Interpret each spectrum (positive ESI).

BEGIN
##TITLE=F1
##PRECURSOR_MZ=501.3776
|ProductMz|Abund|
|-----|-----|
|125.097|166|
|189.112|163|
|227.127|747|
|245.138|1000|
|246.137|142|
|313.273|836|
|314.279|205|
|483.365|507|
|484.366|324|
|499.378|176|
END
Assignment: Tentative composition C28H53O7+. Eluted at 7.8 min.
Peak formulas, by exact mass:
  125.097 = C8H13O+
  189.112 = C9H17O4+
  227.127 = C12H19O4+
  245.138 = C12H21O5+
  313.273 = C19H37O3+
  483.365 = C28H51O6+

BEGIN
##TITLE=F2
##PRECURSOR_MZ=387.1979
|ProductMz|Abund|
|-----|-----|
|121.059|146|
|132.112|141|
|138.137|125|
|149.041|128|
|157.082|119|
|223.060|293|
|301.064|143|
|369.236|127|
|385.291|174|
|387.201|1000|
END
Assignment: Small ions: 132.112 C5H14N3O+. Eluted at 9.6 min.

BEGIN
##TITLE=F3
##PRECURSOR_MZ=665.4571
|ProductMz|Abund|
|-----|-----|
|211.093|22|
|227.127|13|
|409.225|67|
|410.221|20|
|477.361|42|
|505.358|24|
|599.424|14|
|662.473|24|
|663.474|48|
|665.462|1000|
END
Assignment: Tentative composition C36H66NaO9+. Another ion of the same compound would help confirm this. Eluted at 8.3 min.

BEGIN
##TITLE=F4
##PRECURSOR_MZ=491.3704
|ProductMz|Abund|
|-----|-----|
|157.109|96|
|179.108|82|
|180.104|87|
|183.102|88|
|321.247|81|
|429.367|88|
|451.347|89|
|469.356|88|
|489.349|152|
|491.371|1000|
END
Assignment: Tentative composition C30H51O5+. This scan alone may not settle the call. Eluted at 8.6 min.

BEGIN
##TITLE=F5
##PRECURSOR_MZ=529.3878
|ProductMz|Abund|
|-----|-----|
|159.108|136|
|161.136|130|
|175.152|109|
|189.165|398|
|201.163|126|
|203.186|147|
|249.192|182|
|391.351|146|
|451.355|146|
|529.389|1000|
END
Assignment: Composition C33H53O5+; not identified further. This scan alone may not settle the call. Eluted at 8.1 min.

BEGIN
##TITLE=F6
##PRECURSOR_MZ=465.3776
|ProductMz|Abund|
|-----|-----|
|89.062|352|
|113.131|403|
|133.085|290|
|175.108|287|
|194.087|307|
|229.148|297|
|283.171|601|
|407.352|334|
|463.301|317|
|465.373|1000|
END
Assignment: Unknown. Eluted at 6.7 min.

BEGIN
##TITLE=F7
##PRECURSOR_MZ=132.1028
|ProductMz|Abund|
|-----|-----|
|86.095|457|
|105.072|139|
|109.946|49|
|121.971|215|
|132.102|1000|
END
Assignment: Tentative composition C6H14NO2+. This scan alone may not settle the call. Eluted at 8.5 min.

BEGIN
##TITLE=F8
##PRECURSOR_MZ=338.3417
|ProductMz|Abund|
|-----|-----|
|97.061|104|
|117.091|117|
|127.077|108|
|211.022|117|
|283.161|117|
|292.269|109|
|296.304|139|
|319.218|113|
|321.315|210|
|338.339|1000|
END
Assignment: Tentative composition C22H44NO+. Eluted at 9.1 min.

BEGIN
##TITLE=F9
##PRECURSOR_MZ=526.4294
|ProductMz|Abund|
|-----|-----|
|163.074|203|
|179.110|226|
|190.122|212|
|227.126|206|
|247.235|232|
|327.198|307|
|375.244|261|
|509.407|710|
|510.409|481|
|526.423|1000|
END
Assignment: Unknown. Eluted at 6.7 min.

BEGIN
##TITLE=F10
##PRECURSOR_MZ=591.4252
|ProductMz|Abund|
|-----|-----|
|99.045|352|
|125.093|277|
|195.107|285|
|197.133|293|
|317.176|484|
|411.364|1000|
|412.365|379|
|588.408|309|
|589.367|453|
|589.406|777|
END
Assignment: Neutral losses: C6H12O6 to 411.364. Small ions: 99.045 C5H7O2+. Eluted at 7.3 min.

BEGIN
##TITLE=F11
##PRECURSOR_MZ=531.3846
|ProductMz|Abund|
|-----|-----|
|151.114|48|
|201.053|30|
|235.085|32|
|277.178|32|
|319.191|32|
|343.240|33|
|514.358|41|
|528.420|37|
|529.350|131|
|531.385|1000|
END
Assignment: Tentative composition C27H56NaO8+. Another ion of the same compound would help confirm this. Eluted at 6.6 min.

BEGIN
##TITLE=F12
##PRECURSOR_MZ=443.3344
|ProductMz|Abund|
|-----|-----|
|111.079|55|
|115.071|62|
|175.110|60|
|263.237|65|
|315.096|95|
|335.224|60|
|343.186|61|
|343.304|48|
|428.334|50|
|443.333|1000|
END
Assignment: Tentative composition C23H48NaO6+. Another ion of the same compound would help confirm this. Eluted at 6.9 min.

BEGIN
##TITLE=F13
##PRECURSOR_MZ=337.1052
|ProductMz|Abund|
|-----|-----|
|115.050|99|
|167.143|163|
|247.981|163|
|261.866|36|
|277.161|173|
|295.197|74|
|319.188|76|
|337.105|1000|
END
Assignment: Tentative composition C18H18NaO5+. Another ion of the same compound would help confirm this. Eluted at 7.2 min.

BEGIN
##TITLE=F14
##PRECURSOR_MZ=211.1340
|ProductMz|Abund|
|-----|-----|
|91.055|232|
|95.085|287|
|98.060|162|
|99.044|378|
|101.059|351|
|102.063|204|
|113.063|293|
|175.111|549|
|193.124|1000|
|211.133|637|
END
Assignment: Tentative composition C12H19O3+. This scan alone may not settle the call. Eluted at 8.9 min.

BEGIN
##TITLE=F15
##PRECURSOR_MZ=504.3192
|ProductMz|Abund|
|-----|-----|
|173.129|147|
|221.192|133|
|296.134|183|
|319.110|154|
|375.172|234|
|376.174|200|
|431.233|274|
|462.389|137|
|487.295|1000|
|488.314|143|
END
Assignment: Neutral losses: NH3 to 487.295. Eluted at 7.1 min.

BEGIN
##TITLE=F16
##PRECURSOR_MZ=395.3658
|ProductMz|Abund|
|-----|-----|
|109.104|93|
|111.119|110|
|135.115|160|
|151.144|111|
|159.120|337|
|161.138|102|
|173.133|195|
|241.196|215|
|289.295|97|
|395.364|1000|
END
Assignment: Tentative composition C29H47+. This scan alone may not settle the call. Eluted at 9.2 min.

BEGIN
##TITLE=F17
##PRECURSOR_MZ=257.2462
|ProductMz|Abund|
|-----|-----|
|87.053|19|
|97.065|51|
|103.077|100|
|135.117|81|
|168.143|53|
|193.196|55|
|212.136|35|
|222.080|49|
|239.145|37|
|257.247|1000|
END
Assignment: Tentative composition C16H33O2+. Eluted at 7.7 min.

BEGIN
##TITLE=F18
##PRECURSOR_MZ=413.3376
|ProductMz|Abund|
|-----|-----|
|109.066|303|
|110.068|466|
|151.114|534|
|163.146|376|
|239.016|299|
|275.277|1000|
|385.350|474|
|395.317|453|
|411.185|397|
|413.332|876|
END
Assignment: Small ions: 109.066 C7H9O+. Eluted at 8.1 min.

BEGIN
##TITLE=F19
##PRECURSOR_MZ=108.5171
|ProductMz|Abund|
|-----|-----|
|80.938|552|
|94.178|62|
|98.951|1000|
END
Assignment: Reads as inorganic or metal-containing ion. This scan alone may not settle the call. Eluted at 9.9 min.

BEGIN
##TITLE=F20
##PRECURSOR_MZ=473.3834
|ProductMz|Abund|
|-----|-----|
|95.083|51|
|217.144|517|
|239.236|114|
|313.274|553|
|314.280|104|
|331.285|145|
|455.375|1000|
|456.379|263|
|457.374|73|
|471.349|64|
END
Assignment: Tentative composition C27H53O6+. Eluted at 7.9 min.
Peak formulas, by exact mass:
  217.144 = C11H21O4+
  239.236 = C16H31O+
  313.274 = C19H37O3+
  331.285 = C19H39O4+
  455.375 = C27H51O5+

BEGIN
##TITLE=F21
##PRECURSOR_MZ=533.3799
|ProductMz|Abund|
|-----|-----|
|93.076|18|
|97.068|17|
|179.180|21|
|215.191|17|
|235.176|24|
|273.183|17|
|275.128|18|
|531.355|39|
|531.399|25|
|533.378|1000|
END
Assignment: Unassigned. Eluted at 8.7 min.

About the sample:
Instrument: maXis
Run type: blank
Project: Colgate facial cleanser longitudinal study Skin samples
